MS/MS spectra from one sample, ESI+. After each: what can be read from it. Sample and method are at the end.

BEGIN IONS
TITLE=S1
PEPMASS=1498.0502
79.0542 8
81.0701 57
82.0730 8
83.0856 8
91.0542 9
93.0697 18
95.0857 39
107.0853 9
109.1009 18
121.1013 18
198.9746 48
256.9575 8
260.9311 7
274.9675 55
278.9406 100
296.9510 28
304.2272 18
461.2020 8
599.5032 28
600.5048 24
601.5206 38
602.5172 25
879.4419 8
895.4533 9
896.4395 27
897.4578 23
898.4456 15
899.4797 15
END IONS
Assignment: Low-mass fragments fit 121.1013 C9H13+, 109.1009 C8H13+, 107.0853 C8H11+, 95.0857 C7H11+, 93.0697 C7H9+, 91.0542 C7H7+, 83.0856 C6H11+, 81.0701 C6H9+, 79.0542 C6H7+. The spectrum may be mixed. tR 9.2 min. CE 30.

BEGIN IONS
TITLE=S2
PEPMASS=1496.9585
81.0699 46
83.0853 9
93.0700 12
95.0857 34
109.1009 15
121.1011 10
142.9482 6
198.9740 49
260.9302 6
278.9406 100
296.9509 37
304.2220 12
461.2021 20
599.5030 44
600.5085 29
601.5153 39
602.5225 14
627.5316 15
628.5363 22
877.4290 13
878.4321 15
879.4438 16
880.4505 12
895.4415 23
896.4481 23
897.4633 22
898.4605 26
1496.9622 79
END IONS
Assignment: Low-mass fragments fit 121.1011 C9H13+, 109.1009 C8H13+, 95.0857 C7H11+, 93.0700 C7H9+, 83.0853 C6H11+, 81.0699 C6H9+. The spectrum may be mixed. tR 9.2 min. CE 30.

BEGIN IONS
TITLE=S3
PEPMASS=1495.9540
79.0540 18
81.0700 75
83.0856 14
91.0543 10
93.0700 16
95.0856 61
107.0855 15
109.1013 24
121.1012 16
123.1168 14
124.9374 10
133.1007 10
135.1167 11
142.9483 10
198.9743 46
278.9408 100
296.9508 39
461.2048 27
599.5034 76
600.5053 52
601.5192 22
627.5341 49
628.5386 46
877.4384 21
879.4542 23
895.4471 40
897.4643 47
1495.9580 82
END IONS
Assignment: Low-mass fragments fit 135.1167 C10H15+, 133.1007 C10H13+, 123.1168 C9H15+, 121.1012 C9H13+, 109.1013 C8H13+, 107.0855 C8H11+, 95.0856 C7H11+, 93.0700 C7H9+, 91.0543 C7H7+, 83.0856 C6H11+, 81.0700 C6H9+, 79.0540 C6H7+. The spectrum may be mixed. tR 9.3 min. CE 30.

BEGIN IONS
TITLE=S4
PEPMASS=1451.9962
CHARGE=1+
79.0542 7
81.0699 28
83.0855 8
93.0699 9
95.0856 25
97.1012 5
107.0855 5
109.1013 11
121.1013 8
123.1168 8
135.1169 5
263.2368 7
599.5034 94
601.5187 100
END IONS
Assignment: Tentative composition C81H145O17P2+. Some main peaks are unassigned, so the spectrum may be mixed. tR 9.3 min. CE 30.

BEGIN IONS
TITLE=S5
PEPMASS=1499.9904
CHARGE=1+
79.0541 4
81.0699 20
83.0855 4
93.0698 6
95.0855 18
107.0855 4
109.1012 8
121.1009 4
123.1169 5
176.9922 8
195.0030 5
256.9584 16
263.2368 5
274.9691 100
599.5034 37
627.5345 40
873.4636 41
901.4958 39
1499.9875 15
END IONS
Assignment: Tentative composition C83H146NaO17P2+. tR 9.3 min. CE 30.

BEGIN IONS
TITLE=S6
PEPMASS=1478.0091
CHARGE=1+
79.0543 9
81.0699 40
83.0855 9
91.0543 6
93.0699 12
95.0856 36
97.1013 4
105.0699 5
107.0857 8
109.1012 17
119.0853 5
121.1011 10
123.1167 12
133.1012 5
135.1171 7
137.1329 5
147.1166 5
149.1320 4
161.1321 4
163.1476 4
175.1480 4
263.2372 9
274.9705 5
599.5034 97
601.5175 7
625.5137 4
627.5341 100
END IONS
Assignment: Tentative composition C83H147O17P2+. Some main peaks are unassigned, so the spectrum may be mixed. tR 9.3 min. CE 30.

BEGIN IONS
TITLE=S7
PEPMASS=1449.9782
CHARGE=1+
81.0700 14 C6H9+
83.0856 9 C6H11+
90.9191 6
95.0854 16 C7H11+
107.8625 8
109.1016 8 C8H13+
137.9774 8
256.9603 11
267.8811 7
274.9695 100 C3H10NaO9P2+
278.2727 7
294.1341 8
304.1853 13
304.2241 31
428.2197 9
468.0048 7
510.5551 7
520.9625 9
575.5028 29
584.4237 7
599.5001 8
601.5209 12
622.1714 8
849.4583 10
875.4758 13
1449.9628 24 precursor
END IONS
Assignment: Tentative composition C79H144NaO17P2+. (p = 0.51). tR 9.5 min. CE 30.

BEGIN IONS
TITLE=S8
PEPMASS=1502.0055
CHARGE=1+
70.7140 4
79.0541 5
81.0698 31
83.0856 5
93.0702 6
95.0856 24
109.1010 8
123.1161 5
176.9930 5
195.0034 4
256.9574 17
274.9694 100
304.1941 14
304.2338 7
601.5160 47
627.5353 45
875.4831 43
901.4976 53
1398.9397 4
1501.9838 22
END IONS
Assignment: Tentative composition C83H148NaO17P2+. This ion alone may not settle the call. tR 9.5 min. CE 30.

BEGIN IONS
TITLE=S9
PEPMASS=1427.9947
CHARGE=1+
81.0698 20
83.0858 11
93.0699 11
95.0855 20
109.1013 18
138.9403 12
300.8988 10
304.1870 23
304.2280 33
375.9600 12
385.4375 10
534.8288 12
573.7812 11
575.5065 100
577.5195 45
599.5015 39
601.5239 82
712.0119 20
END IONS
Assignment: Tentative composition C79H145O17P2+. This ion alone may not settle the call. Some main peaks are unassigned, so the spectrum may be mixed. tR 9.6 min. CE 30.

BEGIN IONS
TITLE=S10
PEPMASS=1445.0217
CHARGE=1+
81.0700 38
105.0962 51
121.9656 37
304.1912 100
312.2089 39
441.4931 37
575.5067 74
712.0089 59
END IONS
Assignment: Tentative composition C79H148NO17P2+. Some main peaks are unassigned, so the spectrum may be mixed. tR 9.6 min. CE 30.

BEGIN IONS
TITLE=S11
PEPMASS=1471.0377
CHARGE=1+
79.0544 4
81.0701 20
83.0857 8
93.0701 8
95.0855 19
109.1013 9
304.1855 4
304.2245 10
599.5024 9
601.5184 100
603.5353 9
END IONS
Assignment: Ion formula C81H150NO17P2+; adduct and structure open. Some main peaks are unassigned, so the spectrum may be mixed. tR 9.6 min. CE 30.

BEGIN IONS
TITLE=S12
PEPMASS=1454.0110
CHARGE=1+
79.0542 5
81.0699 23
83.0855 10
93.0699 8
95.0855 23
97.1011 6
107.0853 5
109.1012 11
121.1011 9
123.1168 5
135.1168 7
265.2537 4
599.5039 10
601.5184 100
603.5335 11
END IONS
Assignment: Ion formula C81H147O17P2+; adduct and structure open. Some main peaks are unassigned, so the spectrum may be mixed. tR 9.6 min. CE 30.

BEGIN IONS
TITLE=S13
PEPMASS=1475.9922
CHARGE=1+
79.0543 5 C6H7+
81.0700 18 C6H9+
83.0854 7 C6H11+
93.0699 6 C7H9+
95.0856 20 C7H11+
97.1011 6 C7H13+
109.1014 9 C8H13+
121.1015 8 C9H13+
123.1168 5 C9H15+
135.1168 6 C10H15+
176.9922 9 C3H7NaO5P+
195.0028 6 C3H9NaO6P+
256.9587 20 C3H8NaO8P2+
274.9690 100 C3H10NaO9P2+
304.2041 7
599.5005 7
601.5187 69
603.5336 7
873.4626 8
875.4800 72
877.4928 7
1475.9866 19 precursor
END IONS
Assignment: Tentative composition C81H146NaO17P2+. Class: Glycerophospholipids. (p = 0.71). tR 9.6 min. CE 30.

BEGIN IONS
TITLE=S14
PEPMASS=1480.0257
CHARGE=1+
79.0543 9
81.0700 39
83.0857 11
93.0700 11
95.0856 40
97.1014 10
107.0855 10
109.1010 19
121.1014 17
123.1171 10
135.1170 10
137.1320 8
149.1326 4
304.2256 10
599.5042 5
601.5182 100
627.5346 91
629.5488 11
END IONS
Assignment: Tentative composition C83H149O17P2+. Some main peaks are unassigned, so the spectrum may be mixed. tR 9.6 min. CE 30.

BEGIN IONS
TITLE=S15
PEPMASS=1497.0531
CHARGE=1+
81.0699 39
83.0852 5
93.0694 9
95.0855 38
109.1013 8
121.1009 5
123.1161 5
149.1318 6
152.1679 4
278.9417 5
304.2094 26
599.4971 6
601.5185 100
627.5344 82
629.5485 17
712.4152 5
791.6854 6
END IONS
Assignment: Tentative composition C83H152NO17P2+. Some main peaks are unassigned, so the spectrum may be mixed. tR 9.6 min. CE 30.

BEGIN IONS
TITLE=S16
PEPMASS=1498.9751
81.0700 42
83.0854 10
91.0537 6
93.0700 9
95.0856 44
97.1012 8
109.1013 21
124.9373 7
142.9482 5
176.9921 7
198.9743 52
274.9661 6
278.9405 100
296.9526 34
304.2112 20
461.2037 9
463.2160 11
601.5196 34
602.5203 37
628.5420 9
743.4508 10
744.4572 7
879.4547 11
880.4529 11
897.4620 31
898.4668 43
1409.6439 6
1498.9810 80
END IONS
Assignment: Low-mass fragments fit 109.1013 C8H13+, 97.1012 C7H13+, 95.0856 C7H11+, 93.0700 C7H9+, 91.0537 C7H7+, 83.0854 C6H11+, 81.0700 C6H9+. The spectrum may be mixed. tR 9.6 min. CE 30.

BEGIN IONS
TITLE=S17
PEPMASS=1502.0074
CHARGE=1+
81.0700 24 C6H9+
83.0857 6 C6H11+
93.0698 6 C7H9+
95.0854 19 C7H11+
109.1009 10 C8H13+
176.9928 9 C3H7NaO5P+
195.0034 7 C3H9NaO6P+
256.9585 19 C3H8NaO8P2+
274.9691 100 C3H10NaO9P2+
304.2122 9
601.5193 35
627.5348 30
873.4642 6
875.4808 38
901.4979 36
1502.0096 18 precursor
END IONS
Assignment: Tentatively the lipid CL 74:7 (C83H148O17P2, [M+Na]+). This ion alone may not settle the call. (p = 0.69). tR 9.6 min. CE 30.

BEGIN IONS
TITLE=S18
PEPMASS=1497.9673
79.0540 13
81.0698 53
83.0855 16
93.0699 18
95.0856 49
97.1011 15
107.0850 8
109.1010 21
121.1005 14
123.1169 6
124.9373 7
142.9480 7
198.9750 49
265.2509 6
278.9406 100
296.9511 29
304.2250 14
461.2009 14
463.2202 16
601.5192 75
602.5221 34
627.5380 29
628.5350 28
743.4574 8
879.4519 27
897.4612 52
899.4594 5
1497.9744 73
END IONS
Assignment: Low-mass fragments fit 123.1169 C9H15+, 121.1005 C9H13+, 109.1010 C8H13+, 107.0850 C8H11+, 97.1011 C7H13+, 95.0856 C7H11+, 93.0699 C7H9+, 83.0855 C6H11+, 81.0698 C6H9+, 79.0540 C6H7+. The spectrum may be mixed. tR 9.6 min. CE 30.

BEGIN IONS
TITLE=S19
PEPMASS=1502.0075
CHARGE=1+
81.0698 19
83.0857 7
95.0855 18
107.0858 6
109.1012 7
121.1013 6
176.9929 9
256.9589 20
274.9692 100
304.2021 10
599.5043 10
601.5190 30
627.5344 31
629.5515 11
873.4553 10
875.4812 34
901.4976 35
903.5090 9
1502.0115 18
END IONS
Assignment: Tentative composition C83H148NaO17P2+. This ion alone may not settle the call. tR 9.6 min. CE 30.

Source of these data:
Sample origin: Homo sapiens
Instrument: Thermo Q Exactive HF hybrid Orbitrap
Treatment: fatty acid supplementation
Mass range: highmz
Material: iPSC-derived cardiomyocytes
Method: reversed phase C18, positive mode
Time: 12 days
Genotype: wild type
Study: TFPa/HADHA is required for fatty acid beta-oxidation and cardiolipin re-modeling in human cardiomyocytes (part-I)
